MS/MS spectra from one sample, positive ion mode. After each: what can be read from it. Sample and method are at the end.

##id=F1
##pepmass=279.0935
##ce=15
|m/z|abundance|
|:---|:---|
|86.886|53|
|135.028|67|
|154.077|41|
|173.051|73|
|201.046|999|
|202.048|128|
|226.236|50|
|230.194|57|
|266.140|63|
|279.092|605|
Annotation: Likely formula C18H15OP ([M+H]+, ion C18H16OP+). Likely class: Benzene and substituted derivatives. This scan alone may not settle the call. Elutes at 13.8 min.
Peaks:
m/z 279.092 precursor
m/z 201.046 C12H10OP+ loss of C6H6
Chance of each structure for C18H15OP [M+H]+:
Triphenylphosphine oxide, O=P(c1ccccc1)(c1ccccc1)c1ccccc1 10%
none of these 90%

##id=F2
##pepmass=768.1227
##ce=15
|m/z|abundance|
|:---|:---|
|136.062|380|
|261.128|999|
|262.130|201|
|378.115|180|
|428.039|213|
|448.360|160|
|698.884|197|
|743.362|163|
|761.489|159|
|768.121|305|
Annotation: [M+H]+ of C21H36N7O16P3S; best candidate, uncertain: Coenzyme a, CC(C)(COP(=O)(O)OP(=O)(O)OCC1OC(n2cnc3c(N)ncnc32)C(O)C1OP(=O)(O)O)C(O)C(=O)NCCC(=O)NCCS. The spectrum may be mixed. Elutes at 14.7 min.

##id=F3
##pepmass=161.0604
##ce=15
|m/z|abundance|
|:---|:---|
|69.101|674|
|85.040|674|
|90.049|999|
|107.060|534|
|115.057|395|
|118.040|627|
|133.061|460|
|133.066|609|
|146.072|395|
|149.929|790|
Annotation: The ion is C10H9O2+. This scan alone may not settle the call. Some main peaks are unassigned, so the spectrum may be mixed. Elutes at 13.5 min.

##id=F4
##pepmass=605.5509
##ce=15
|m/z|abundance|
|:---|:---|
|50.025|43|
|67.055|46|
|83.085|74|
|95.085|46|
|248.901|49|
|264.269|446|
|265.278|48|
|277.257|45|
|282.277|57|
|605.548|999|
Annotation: No annotation. Elutes at 13.8 min.

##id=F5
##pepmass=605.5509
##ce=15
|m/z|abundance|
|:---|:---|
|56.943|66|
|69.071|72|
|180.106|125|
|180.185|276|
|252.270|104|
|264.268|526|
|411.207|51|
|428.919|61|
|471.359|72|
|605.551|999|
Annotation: Not annotated. Elutes at 13.8 min.

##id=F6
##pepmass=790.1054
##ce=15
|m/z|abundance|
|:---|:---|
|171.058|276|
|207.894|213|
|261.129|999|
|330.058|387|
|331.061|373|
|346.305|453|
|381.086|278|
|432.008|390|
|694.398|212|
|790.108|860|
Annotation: [M+Na]+ of C21H36N7O16P3S; best candidate, uncertain: Coenzyme a, CC(C)(COP(=O)(O)OP(=O)(O)OCC1OC(n2cnc3c(N)ncnc32)C(O)C1OP(=O)(O)O)C(O)C(=O)NCCC(=O)NCCS. The spectrum may be mixed. Elutes at 14.6 min.
Chance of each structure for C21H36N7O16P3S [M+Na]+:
Coenzyme a, CC(C)(COP(=O)(O)OP(=O)(O)OCC1OC(n2cnc3c(N)ncnc32)C(O)C1OP(=O)(O)O)C(O)C(=O)NCCC(=O)NCCS 58%
none of these 42%

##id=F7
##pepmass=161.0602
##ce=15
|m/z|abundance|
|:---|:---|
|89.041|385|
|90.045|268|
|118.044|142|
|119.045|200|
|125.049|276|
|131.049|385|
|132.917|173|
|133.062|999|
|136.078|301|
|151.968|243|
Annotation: Ion formula probably C10H9O2+. Some main peaks are unassigned, so the spectrum may be mixed. Elutes at 13.9 min.

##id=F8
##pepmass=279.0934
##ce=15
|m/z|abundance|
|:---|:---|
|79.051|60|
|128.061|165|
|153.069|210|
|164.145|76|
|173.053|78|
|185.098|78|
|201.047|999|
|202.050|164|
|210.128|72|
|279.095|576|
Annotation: [M+H]+ of C18H15OP, probably Triphenylphosphine oxide, O=P(c1ccccc1)(c1ccccc1)c1ccccc1. Likely class: Benzene and substituted derivatives. Elutes at 14.1 min.
Peaks:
m/z 279.095 precursor
m/z 201.047 C12H10OP+ loss of C6H6
Chance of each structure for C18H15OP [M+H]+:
Triphenylphosphine oxide, O=P(c1ccccc1)(c1ccccc1)c1ccccc1 83%
none of these 17%

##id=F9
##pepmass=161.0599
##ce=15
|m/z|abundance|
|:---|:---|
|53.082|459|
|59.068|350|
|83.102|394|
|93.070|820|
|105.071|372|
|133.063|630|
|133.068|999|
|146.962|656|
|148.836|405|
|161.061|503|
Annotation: The ion is C10H9O2+. This scan alone may not settle the call. Some main peaks are unassigned, so the spectrum may be mixed. Elutes at 14.0 min.

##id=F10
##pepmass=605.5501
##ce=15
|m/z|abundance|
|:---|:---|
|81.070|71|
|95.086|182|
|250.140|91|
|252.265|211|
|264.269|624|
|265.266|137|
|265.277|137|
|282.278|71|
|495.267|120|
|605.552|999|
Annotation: Unassigned. Elutes at 13.6 min.

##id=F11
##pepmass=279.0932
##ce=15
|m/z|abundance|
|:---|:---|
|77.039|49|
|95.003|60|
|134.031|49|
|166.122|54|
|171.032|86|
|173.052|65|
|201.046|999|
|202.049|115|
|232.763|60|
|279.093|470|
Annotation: Likely formula C18H15OP ([M+H]+, ion C18H16OP+). This scan alone may not settle the call. Elutes at 14.0 min.
Peaks:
m/z 279.093 precursor
m/z 201.046 C12H10OP+ loss of C6H6
Chance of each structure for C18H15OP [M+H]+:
Triphenylphosphine oxide, O=P(c1ccccc1)(c1ccccc1)c1ccccc1 10%
none of these 90%

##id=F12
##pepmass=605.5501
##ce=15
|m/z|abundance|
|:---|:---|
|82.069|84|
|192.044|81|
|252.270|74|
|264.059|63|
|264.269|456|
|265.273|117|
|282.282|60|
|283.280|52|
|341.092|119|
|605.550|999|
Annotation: Not annotated. Elutes at 14.3 min.

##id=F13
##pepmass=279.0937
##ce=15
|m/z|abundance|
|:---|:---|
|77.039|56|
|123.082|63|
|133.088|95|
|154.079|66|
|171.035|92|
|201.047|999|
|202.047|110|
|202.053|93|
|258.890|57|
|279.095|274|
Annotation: [M+H]+ of C18H15OP; best candidate, uncertain: Triphenylphosphine oxide, O=P(c1ccccc1)(c1ccccc1)c1ccccc1. Likely class: Benzene and substituted derivatives. Elutes at 14.3 min.
Peaks:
m/z 279.095 precursor
m/z 201.047 C12H10OP+ loss of C6H6
Chance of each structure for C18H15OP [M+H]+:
Triphenylphosphine oxide, O=P(c1ccccc1)(c1ccccc1)c1ccccc1 68%
none of these 32%

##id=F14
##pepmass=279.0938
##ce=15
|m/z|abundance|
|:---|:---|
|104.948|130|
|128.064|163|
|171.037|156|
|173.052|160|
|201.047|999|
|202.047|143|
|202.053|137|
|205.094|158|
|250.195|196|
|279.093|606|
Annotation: [M+H]+ of C18H15OP; best candidate, uncertain: Triphenylphosphine oxide, O=P(c1ccccc1)(c1ccccc1)c1ccccc1. Elutes at 13.6 min.

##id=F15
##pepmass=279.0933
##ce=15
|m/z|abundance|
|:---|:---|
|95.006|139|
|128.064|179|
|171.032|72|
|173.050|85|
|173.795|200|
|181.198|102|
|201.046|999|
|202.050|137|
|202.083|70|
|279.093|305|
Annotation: [M+H]+ of C18H15OP, probably Triphenylphosphine oxide, O=P(c1ccccc1)(c1ccccc1)c1ccccc1. Elutes at 14.9 min.
Peaks:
m/z 279.093 precursor
m/z 201.046 C12H10OP+ loss of C6H6
Chance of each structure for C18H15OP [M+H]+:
Triphenylphosphine oxide, O=P(c1ccccc1)(c1ccccc1)c1ccccc1 84%
none of these 16%

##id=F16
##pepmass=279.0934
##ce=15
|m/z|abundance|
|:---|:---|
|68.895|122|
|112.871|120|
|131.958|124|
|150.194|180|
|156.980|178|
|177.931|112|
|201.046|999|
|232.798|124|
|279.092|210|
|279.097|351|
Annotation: [M+H]+ of C18H15OP; best candidate, uncertain: Triphenylphosphine oxide, O=P(c1ccccc1)(c1ccccc1)c1ccccc1. Some main peaks are unassigned, so the spectrum may be mixed. Elutes at 14.5 min.

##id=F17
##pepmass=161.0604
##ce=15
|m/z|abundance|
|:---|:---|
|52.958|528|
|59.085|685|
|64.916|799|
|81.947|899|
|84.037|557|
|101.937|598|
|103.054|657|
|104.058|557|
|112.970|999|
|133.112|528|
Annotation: The ion is C10H9O2+. This scan alone may not settle the call. Some main peaks are unassigned, so the spectrum may be mixed. Elutes at 13.5 min.

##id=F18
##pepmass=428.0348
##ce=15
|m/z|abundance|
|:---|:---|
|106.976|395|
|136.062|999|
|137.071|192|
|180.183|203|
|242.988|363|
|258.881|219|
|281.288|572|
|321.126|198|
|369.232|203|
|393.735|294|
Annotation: Ion formula probably C10H16N5O10P2+. This scan alone may not settle the call. Elutes at 14.5 min.

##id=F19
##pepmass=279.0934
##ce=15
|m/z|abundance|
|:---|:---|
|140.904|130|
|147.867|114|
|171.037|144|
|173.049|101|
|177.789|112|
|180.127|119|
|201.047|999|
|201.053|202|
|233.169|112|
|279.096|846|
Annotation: [M+H]+ of C18H15OP; best candidate, uncertain: Triphenylphosphine oxide, O=P(c1ccccc1)(c1ccccc1)c1ccccc1. Elutes at 14.1 min.
Peaks:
m/z 201.047 C12H10OP+ loss of C6H6
Chance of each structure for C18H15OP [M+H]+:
Triphenylphosphine oxide, O=P(c1ccccc1)(c1ccccc1)c1ccccc1 58%
2-diphenylphosphanylphenol, Oc1ccccc1P(c1ccccc1)c1ccccc1 3%
none of these 39%

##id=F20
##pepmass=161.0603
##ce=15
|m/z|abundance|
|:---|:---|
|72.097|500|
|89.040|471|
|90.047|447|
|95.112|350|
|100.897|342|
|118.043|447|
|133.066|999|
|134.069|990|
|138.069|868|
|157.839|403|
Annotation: The ion is C10H9O2+. This scan alone may not settle the call. Some main peaks are unassigned, so the spectrum may be mixed. Elutes at 13.7 min.

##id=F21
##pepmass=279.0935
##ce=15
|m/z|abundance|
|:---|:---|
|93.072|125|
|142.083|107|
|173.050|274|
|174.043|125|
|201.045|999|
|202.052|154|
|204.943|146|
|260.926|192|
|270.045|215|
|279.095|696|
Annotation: [M+H]+ of C18H15OP; best candidate, uncertain: Triphenylphosphine oxide, O=P(c1ccccc1)(c1ccccc1)c1ccccc1. Elutes at 13.8 min.
Peaks:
m/z 279.095 precursor
m/z 201.045 C12H10OP+ loss of C6H6
Chance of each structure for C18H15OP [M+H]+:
Triphenylphosphine oxide, O=P(c1ccccc1)(c1ccccc1)c1ccccc1 58%
2-diphenylphosphanylphenol, Oc1ccccc1P(c1ccccc1)c1ccccc1 4%
none of these 38%

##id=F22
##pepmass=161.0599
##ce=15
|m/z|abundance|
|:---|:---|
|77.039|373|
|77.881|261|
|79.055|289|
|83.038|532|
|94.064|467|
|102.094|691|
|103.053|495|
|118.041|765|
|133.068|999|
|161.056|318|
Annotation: Likely formula C10H8O2 ([M+H]+, ion C10H9O2+). Elutes at 14.1 min.

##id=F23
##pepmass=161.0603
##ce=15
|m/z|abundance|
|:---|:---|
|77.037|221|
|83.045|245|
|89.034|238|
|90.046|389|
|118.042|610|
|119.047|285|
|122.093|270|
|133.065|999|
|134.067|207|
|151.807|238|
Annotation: Ion formula probably C10H9O2+. Elutes at 13.7 min.
Peaks:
m/z 133.065 C9H9O+ loss of CO
m/z 77.037 C6H5+ loss of C4H4O2

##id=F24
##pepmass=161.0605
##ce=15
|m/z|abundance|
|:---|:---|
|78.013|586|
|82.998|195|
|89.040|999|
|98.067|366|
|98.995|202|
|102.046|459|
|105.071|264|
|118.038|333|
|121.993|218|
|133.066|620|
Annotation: The ion is C10H9O2+. This scan alone may not settle the call. Some main peaks are unassigned, so the spectrum may be mixed. Elutes at 14.2 min.

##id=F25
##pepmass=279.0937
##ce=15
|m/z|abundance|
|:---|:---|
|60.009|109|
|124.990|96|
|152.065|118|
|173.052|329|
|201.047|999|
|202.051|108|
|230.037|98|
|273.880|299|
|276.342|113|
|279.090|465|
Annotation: [M+H]+ of C18H15OP; best candidate, uncertain: Triphenylphosphine oxide, O=P(c1ccccc1)(c1ccccc1)c1ccccc1. Elutes at 14.3 min.
Peaks:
m/z 279.090 precursor
m/z 201.047 C12H10OP+ loss of C6H6
Chance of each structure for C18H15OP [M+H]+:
Triphenylphosphine oxide, O=P(c1ccccc1)(c1ccccc1)c1ccccc1 58%
none of these 42%

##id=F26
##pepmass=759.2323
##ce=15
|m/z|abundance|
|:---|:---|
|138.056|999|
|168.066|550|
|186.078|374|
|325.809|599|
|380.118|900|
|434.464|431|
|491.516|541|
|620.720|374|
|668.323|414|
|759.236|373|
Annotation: Ion formula probably C28H43N2O22+. Another ion of the same compound would help confirm this. The spectrum may be mixed. Elutes at 14.6 min.
Peaks:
m/z 380.118 C14H22NO11+
m/z 168.066 C8H10NO3+
m/z 138.056 C7H8NO2+

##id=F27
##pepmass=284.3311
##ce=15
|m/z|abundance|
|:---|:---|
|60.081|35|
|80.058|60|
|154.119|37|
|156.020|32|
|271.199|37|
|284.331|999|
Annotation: Ion formula probably C19H42N+. Elutes at 14.3 min.

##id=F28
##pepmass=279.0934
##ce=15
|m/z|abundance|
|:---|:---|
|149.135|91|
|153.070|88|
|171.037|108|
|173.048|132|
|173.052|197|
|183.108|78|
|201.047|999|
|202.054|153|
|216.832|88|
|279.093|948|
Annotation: [M+H]+ of C18H15OP; best candidate, uncertain: Triphenylphosphine oxide, O=P(c1ccccc1)(c1ccccc1)c1ccccc1. Elutes at 14.5 min.
Peaks:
m/z 279.093 precursor
m/z 201.047 C12H10OP+ loss of C6H6
Chance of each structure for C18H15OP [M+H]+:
Triphenylphosphine oxide, O=P(c1ccccc1)(c1ccccc1)c1ccccc1 58%
none of these 42%

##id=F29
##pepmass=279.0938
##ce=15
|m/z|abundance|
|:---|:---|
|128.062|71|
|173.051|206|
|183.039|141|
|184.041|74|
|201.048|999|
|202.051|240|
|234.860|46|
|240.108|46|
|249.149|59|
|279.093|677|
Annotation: Triphenylphosphine oxide, O=P(c1ccccc1)(c1ccccc1)c1ccccc1; C18H15OP, [M+H]+. No standard was run. This scan alone may not settle the call. Elutes at 13.6 min.
Peaks:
m/z 279.093 precursor
m/z 201.048 C12H10OP+ loss of C6H6
Chance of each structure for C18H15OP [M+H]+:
Triphenylphosphine oxide, O=P(c1ccccc1)(c1ccccc1)c1ccccc1 93%
none of these 7%

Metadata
MS platform: Waters SYNAPT G2-S
